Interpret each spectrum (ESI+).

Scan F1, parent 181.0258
55.0549 | 1 C4H7+; 71.0498 | 3 C4H7O+; 83.0497 | 11 C5H7O+; 97.0056 | 1 CH6O3P+; 98.9846 | 5 H4O4P+; 110.9842 | 1 CH4O4P+; 123.0804 | 1; 137.0000 | 1 C3H6O4P+; 151.0154 | 4 C4H8O4P+; 181.0261 | 100 C5H10O5P+ precursor
Which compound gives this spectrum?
Likely formula C5H9O5P ([M+H]+, ion C5H10O5P+). Retention time: 2.3 min. CE 35.
Possible structures for C5H9O5P [M+H]+ (probability): O=P12OCC(CO)(CO1)CO2, p=31% | O=P1(O)OCC2(COC2)CO1 (in silico), p=6% | something else, p=63%

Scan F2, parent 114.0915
70.0658 | 100 C4H8N+; 84.8851 | 24; 88.0767 | 33 C4H10NO+; 98.0970 | 35
Which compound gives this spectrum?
Likely formula C6H11NO ([M+H]+, ion C6H12NO+). Retention time: 2.4 min. CE 35.
Possible structures for C6H11NO [M+H]+ (probability): 2,4,5-trimethyl-2,5-dihydro-1,3-oxazole, CC1=NC(C)OC1C, p=26% | something else, p=74%

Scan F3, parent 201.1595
81.0704 | 5 C6H9+; 97.1015 | 5 C7H13+; 121.1014 | 25 C9H13+; 138.1278 | 13 C9H16N+; 139.1117 | 21 C9H15O+; 149.0961 | 10; 156.1382 | 16 C9H18NO+; 166.1225 | 10 C10H16NO+; 167.1063 | 4; 184.1333 | 100 C10H18NO2+
Identity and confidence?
Tentatively decanediamide, NC(=O)CCCCCCCCC(N)=O (C10H20N2O2, [M+H]+). Retention time: 2.4 min. CE 35.
Possible structures for C10H20N2O2 [M+H]+ (probability): decanediamide, NC(=O)CCCCCCCCC(N)=O, p=63% | 2-methylnonanediamide, CC(CCCCCCC(N)=O)C(N)=O, p=3% | something else, p=34%

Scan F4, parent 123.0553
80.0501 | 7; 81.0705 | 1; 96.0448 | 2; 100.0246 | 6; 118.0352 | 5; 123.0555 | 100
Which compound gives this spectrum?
Likely Nicotinamide, NC(=O)c1cccnc1 or a close isomer (C6H6N2O, [M+H]+). Retention time: 2.4 min. CE 35.

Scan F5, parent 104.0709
57.0344 | 15 C3H5O+; 57.0366 | 3; 58.0659 | 6 C3H8N+; 68.1002 | 3; 75.0446 | 5 C3H7O2+; 86.0385 | 3; 86.0606 | 100 C4H8NO+; 87.0448 | 3; 104.0709 | 91 C4H10NO2+ precursor
Which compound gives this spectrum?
Tentatively 3-aminoisobutanoic acid, CC(CN)C(=O)O or a related isomer (C4H9NO2, [M+H]+). Retention time: 2.5 min. CE 35.
Possible structures for C4H9NO2 [M+H]+ (probability): 3-aminoisobutanoic acid, CC(CN)C(=O)O, p=40% | something else, p=60%

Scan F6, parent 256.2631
57.0706 | 2 C4H9+; 71.0861 | 2 C5H11+; 88.0762 | 10 C4H10NO+; 102.0916 | 7 C5H12NO+; 116.1072 | 3 C6H14NO+; 156.1381 | 4 C9H18NO+; 174.1488 | 13; 193.1338 | 3; 239.1384 | 2; 256.2632 | 100 C16H34NO+ precursor
Best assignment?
Ion formula C16H34NO+; adduct and structure open. Class: Fatty Acyls. Retention time: 2.5 min. CE 35.

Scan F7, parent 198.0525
181.0260 | 100 C5H10O5P+
What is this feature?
Tentative composition C5H13NO5P+. Retention time: 2.6 min. CE 35.

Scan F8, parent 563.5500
69.0706 | 59 C5H9+; 83.0861 | 87 C6H11+; 95.0860 | 53 C7H11+; 97.1016 | 100 C7H13+; 111.1172 | 54 C8H15+; 121.1014 | 46 C9H13+; 135.1169 | 61 C10H15+; 149.1324 | 47 C11H17+; 247.2419 | 61 C18H31+; 282.2787 | 52 C18H36NO+
Identity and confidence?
Ion formula C36H71N2O2+; adduct and structure open. A better scan would help confirm this. Retention time: 2.6 min. CE 35.

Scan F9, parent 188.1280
83.0861 | 13 C6H11+; 97.1016 | 31 C7H13+; 107.0859 | 36 C8H11+; 124.1123 | 17 C8H14N+; 125.0962 | 53 C8H13O+; 135.0804 | 32 C9H11O+; 142.1227 | 29 C8H16NO+; 152.1068 | 7 C9H14NO+; 153.0909 | 22 C9H13O2+; 170.1174 | 100 C9H16NO2+
What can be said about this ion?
Tentatively 9-amino-9-oxononanoic acid, NC(=O)CCCCCCCC(=O)O (C9H17NO3, [M+H]+). Retention time: 2.7 min. CE 35.
Possible structures for C9H17NO3 [M+H]+ (probability): 9-amino-9-oxononanoic acid, NC(=O)CCCCCCCC(=O)O, p=53% | 8-amino-7-oxononanoic acid, CC(N)C(=O)CCCCCC(=O)O, p=7% | 8-amino-2-methyl-8-oxooctanoic acid, CC(CCCCCC(N)=O)C(=O)O, p=5% | something else, p=35%

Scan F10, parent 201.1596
81.0705 | 4; 97.1016 | 4; 121.1014 | 25 C9H13+; 138.1277 | 15 C9H16N+; 139.1118 | 21 C9H15O+; 149.0963 | 7; 156.1383 | 15 C9H18NO+; 166.1224 | 4 C10H16NO+; 167.1067 | 4; 184.1333 | 100 C10H18NO2+
Best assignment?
Tentatively decanediamide, NC(=O)CCCCCCCCC(N)=O (C10H20N2O2, [M+H]+). Class: Fatty Acyls. Retention time: 2.8 min. CE 35.
Possible structures for C10H20N2O2 [M+H]+ (probability): decanediamide, NC(=O)CCCCCCCCC(N)=O, p=63% | 2-methylnonanediamide, CC(CCCCCCC(N)=O)C(N)=O, p=3% | something else, p=34%

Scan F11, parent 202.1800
62.0608 | 9 C2H8NO+; 85.0654 | 2 C5H9O+; 102.0917 | 36 C5H12NO+; 122.1046 | 2; 123.1169 | 2 C9H15+; 146.1177 | 2 C7H16NO2+; 157.1422 | 1; 184.1331 | 1; 185.1369 | 8; 202.1801 | 100 C11H24NO2+ precursor
What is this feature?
[M+H]+ of C11H23NO2, probably 4-Hydroxy-1-(2-hydroxyethyl)-2,2,6,6-tetramethylpiperidine, CC1(C)CC(O)CC(C)(C)N1CCO. Class: Piperidines. Retention time: 2.8 min. CE 35.
Possible structures for C11H23NO2 [M+H]+ (probability): 4-Hydroxy-1-(2-hydroxyethyl)-2,2,6,6-tetramethylpiperidine, CC1(C)CC(O)CC(C)(C)N1CCO, p=76% | 1-(2-hydroxyethyl)-2,2,5,6-tetramethylpiperidin-4-ol, CC1C(O)CC(C)(C)N(CCO)C1C, p=4% | 1-(2-hydroxyethyl)-2,2,5,5-tetramethylpiperidin-4-ol, CC1(C)CN(CCO)C(C)(C)CC1O, p=4% | something else, p=16%

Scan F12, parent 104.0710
57.0343 | 23 C3H5O+; 58.0659 | 5 C3H8N+; 86.0388 | 3; 86.0606 | 100 C4H8NO+; 91.0596 | 2; 104.0710 | 82 C4H10NO2+ precursor
Identity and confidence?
Tentatively 3-aminoisobutanoic acid, CC(CN)C(=O)O or a related isomer (C4H9NO2, [M+H]+). Retention time: 2.9 min. CE 35.
Possible structures for C4H9NO2 [M+H]+ (probability): 3-aminoisobutanoic acid, CC(CN)C(=O)O, p=40% | something else, p=60%

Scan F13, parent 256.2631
57.0707 | 2 C4H9+; 74.0607 | 2 C3H8NO+; 88.0762 | 9 C4H10NO+; 102.0917 | 6 C5H12NO+; 116.1074 | 3 C6H14NO+; 156.1384 | 2 C9H18NO+; 174.1489 | 5; 193.1337 | 8; 239.1386 | 5; 256.2633 | 100 C16H34NO+ precursor
Which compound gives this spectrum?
Likely Palmitamide, CCCCCCCCCCCCCCCC(N)=O or a close isomer (C16H33NO, [M+H]+). Class: Fatty Acyls. Retention time: 2.9 min. CE 35.
Possible structures for C16H33NO [M+H]+ (probability): Palmitamide, CCCCCCCCCCCCCCCC(N)=O, p=88% | something else, p=12%

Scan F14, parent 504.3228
57.0707 | 4; 263.0465 | 9 C13H12O4P+; 319.1093 | 44 C17H20O4P+; 375.1718 | 100 C21H28O4P+; 431.2347 | 6 C25H36O4P+
Identity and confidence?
Tentatively CC(C)(C)c1cc2c(c(C(C)(C)C)c1)OP(=O)(O)Oc1c(cc(C(C)(C)C)cc1C(C)(C)C)C2 (C29H43O4P, [M+NH4]+). Retention time: 3.0 min. CE 35.
Possible structures for C29H43O4P [M+NH4]+ (probability): CC(C)(C)c1cc2c(c(C(C)(C)C)c1)OP(=O)(O)Oc1c(cc(C(C)(C)C)cc1C(C)(C)C)C2, p=62% | something else, p=38%

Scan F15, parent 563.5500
69.0706 | 66 C5H9+; 81.0704 | 47 C6H9+; 83.0861 | 83 C6H11+; 95.0861 | 53 C7H11+; 97.1016 | 100 C7H13+; 111.1171 | 53 C8H15+; 121.1014 | 49 C9H13+; 135.1169 | 64 C10H15+; 247.2419 | 61 C18H31+; 282.2788 | 58 C18H36NO+
What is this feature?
Ion formula C36H71N2O2+; adduct and structure open. A better scan would help confirm this. Retention time: 3.0 min. CE 35.

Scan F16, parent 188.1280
83.0861 | 13 C6H11+; 97.1016 | 22 C7H13+; 107.0859 | 30 C8H11+; 124.1122 | 17 C8H14N+; 125.0962 | 43 C8H13O+; 135.0803 | 21 C9H11O+; 142.1228 | 27 C8H16NO+; 153.0911 | 23 C9H13O2+; 170.0816 | 6; 170.1175 | 100 C9H16NO2+
What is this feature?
Tentatively 9-amino-9-oxononanoic acid, NC(=O)CCCCCCCC(=O)O (C9H17NO3, [M+H]+). Retention time: 3.0 min. CE 35.
Possible structures for C9H17NO3 [M+H]+ (probability): 9-amino-9-oxononanoic acid, NC(=O)CCCCCCCC(=O)O, p=53% | 8-amino-7-oxononanoic acid, CC(N)C(=O)CCCCCC(=O)O, p=7% | 8-amino-2-methyl-8-oxooctanoic acid, CC(CCCCCC(N)=O)C(=O)O, p=5% | something else, p=35%

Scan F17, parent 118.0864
53.1123 | 10; 60.0452 | 12 C2H6NO+; 62.3357 | 11; 74.0607 | 100 C3H8NO+; 102.0555 | 32 C4H8NO2+
Which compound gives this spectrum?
Ion formula C5H12NO2+; adduct and structure open. Retention time: 3.1 min. CE 35.

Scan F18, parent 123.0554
64.0447 | 1; 80.0501 | 6 C5H6N+; 96.0448 | 2 C5H6NO+; 100.0249 | 4; 118.0348 | 3; 123.0555 | 100 C6H7N2O+ precursor
What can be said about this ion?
Likely Nicotinamide, NC(=O)c1cccnc1 or a close isomer (C6H6N2O, [M+H]+). Class: Pyridines and derivatives. Retention time: 3.1 min. CE 35.
Possible structures for C6H6N2O [M+H]+ (probability): Nicotinamide, NC(=O)c1cccnc1, p=49% | something else, p=51%

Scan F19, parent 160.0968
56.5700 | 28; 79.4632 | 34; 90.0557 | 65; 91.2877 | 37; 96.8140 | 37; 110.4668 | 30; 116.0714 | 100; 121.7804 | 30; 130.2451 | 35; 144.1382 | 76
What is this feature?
Likely formula C7H13NO3 ([M+H]+, ion C7H14NO3+). Much of the strong signal is not assigned to this ion. Retention time: 3.2 min. CE 35.

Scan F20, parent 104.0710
57.0322 | 3; 57.0343 | 17 C3H5O+; 58.0661 | 5 C3H8N+; 75.0450 | 6 C3H7O2+; 86.0606 | 100 C4H8NO+; 104.0709 | 87 C4H10NO2+ precursor
Which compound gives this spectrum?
Tentatively 3-aminoisobutanoic acid, CC(CN)C(=O)O or a related isomer (C4H9NO2, [M+H]+). Retention time: 3.2 min. CE 35.
Possible structures for C4H9NO2 [M+H]+ (probability): 3-aminoisobutanoic acid, CC(CN)C(=O)O, p=39% | something else, p=61%

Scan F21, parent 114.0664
69.0707 | 11; 86.0721 | 19 C3H8N3+; 114.0665 | 100 C4H8N3O+ precursor
What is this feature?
Tentatively Creatinine, CN1CC(=O)NC1=N (C4H7N3O, [M+H]+). A better scan would help confirm this. The spectrum may be mixed. Retention time: 3.2 min. CE 35.
Possible structures for C4H7N3O [M+H]+ (probability): Creatinine, CN1CC(=O)NC1=N, p=63% | something else, p=37%

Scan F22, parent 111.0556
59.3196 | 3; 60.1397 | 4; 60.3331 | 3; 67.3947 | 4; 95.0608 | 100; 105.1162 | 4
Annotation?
Tentative composition C5H7N2O+. A better scan would help confirm this. Retention time: 3.3 min. CE 35.

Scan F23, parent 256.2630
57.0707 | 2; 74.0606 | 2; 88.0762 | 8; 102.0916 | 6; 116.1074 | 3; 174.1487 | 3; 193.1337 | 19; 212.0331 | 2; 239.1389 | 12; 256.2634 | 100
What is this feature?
Likely Palmitamide, CCCCCCCCCCCCCCCC(N)=O or a close isomer (C16H33NO, [M+H]+). Retention time: 3.4 min. CE 35.

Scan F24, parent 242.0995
112.0372 | 12 C3H7NNaO2+; 126.0663 | 9; 153.0523 | 14 C6H10NaO3+; 170.0914 | 1; 171.0618 | 2; 172.1169 | 2; 224.0890 | 18 C9H15NNaO4+; 242.0997 | 100 C9H17NNaO5+ precursor
Which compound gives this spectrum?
[M+Na]+ of C9H17NO5, probably pantothenic acid, CC(C)(CO)C(O)C(=O)NCCC(=O)O. Retention time: 3.4 min. CE 35.
Possible structures for C9H17NO5 [M+Na]+ (probability): pantothenic acid, CC(C)(CO)C(O)C(=O)NCCC(=O)O, p=84% | something else, p=16%

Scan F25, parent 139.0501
56.9656 | 26; 69.0850 | 7; 93.0708 | 9; 112.0395 | 14 C5H6NO2+; 121.0396 | 100 C6H5N2O+; 139.0501 | 84 C6H7N2O2+ precursor
Annotation?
Likely formula C6H6N2O2 ([M+H]+, ion C6H7N2O2+). Retention time: 3.5 min. CE 35.
Possible structures for C6H6N2O2 [M+H]+ (probability): Urocanic acid, O=C(O)C=Cc1cnc[nH]1, p=38% | Nicoxamat, O=C(NO)c1cccnc1, p=11% | 2-aminonicotinic acid, Nc1ncccc1C(=O)O, p=8% | something else, p=43%

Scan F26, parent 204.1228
83.0498 | 100 C5H7O+; 85.0701 | 52; 107.1067 | 63; 123.0811 | 78 C8H11O+; 126.0549 | 50 C6H8NO2+; 169.0861 | 61 C9H13O3+; 201.9346 | 61
Which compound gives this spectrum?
Tentative composition C9H18NO4+. Retention time: 3.5 min. CE 35.

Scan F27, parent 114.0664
53.0514 | 1; 60.8865 | 1; 68.0500 | 2; 69.9346 | 2; 72.0451 | 1 C3H6NO+; 86.0604 | 3; 86.0720 | 10 C3H8N3+; 114.0665 | 100 C4H8N3O+ precursor
Which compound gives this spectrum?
Tentatively Creatinine, CN1CC(=O)NC1=N (C4H7N3O, [M+H]+). Class: Carboxylic acids and derivatives. Retention time: 3.6 min. CE 35.
Possible structures (probability): Creatinine, CN1CC(=O)NC1=N as [M+H]+, p=56% | Creatine, CN(CC(=O)O)C(=N)N as [M+H-H2O]+, p=5% | something else, p=39%

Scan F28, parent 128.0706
84.0449 | 100 C4H6NO+; 88.0760 | 55; 112.0141 | 40; 112.0763 | 68; 121.1092 | 42
Annotation?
Likely formula C6H9NO2 ([M+H]+, ion C6H10NO2+). Retention time: 3.6 min. CE 35.

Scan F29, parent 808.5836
58.0396 | 8; 86.0971 | 9 C5H12N+; 93.1009 | 8; 136.1231 | 8; 184.0733 | 100 C5H15NO4P+; 194.1315 | 9; 238.2069 | 9; 382.6770 | 10; 771.6061 | 9
Which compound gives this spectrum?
Likely formula C46H82NO8P ([M+H]+, ion C46H83NO8P+). Class: Glycerophospholipids. Retention time: 3.7 min. CE 35.

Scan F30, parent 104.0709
57.0342 | 18 C3H5O+; 58.0659 | 7 C3H8N+; 75.0447 | 4 C3H7O2+; 86.0379 | 2; 86.0606 | 100 C4H8NO+; 104.0710 | 79 C4H10NO2+ precursor
Which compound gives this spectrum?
Tentatively 3-aminoisobutanoic acid, CC(CN)C(=O)O or a related isomer (C4H9NO2, [M+H]+). Retention time: 3.7 min. CE 35.
Possible structures for C4H9NO2 [M+H]+ (probability): 3-aminoisobutanoic acid, CC(CN)C(=O)O, p=40% | something else, p=60%

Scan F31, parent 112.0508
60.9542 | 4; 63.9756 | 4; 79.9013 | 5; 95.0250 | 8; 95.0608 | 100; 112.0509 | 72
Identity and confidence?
Ion formula C4H6N3O+; adduct and structure open. A better scan would help confirm this. Much of the strong signal is not assigned to this ion. The spectrum may be mixed. Retention time: 3.7 min. CE 35.

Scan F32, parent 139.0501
56.9657 | 30; 83.9654 | 6; 111.0556 | 7 C5H7N2O+; 112.0397 | 15 C5H6NO2+; 121.0402 | 30 C6H5N2O+; 139.0503 | 100 C6H7N2O2+ precursor
What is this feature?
Likely formula C6H6N2O2 ([M+H]+, ion C6H7N2O2+). Retention time: 3.8 min. CE 35.
Possible structures for C6H6N2O2 [M+H]+ (probability): 2-aminonicotinic acid, Nc1ncccc1C(=O)O, p=25% | 5H-1,3-diazepine-6-carboxylic acid, O=C(O)C1=CN=CN=CC1, p=5% | something else, p=70%

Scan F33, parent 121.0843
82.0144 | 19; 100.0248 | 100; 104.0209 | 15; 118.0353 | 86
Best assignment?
Tentative composition C8H10N+. The selected precursor is its M+1 isotope peak. Retention time: 3.8 min. CE 35.

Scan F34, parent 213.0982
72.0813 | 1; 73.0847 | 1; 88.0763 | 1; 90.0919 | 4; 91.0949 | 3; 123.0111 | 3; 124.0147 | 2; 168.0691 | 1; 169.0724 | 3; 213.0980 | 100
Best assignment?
Ion formula C7H18NO4S+; adduct and structure open. Class: Organic sulfonic acids and derivatives. The selected precursor is its M+1 isotope peak. Retention time: 3.9 min. CE 35.

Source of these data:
Source: Mus musculus
Acquired on: Thermo Q Exactive Orbitrap
Sample: treatment: 13C-glucose infusion of dam for 3 hours; material: fetal brain; health: normal pregnancy (euglycemic); time: embryonic day 10; genotype: wild type dam
Study: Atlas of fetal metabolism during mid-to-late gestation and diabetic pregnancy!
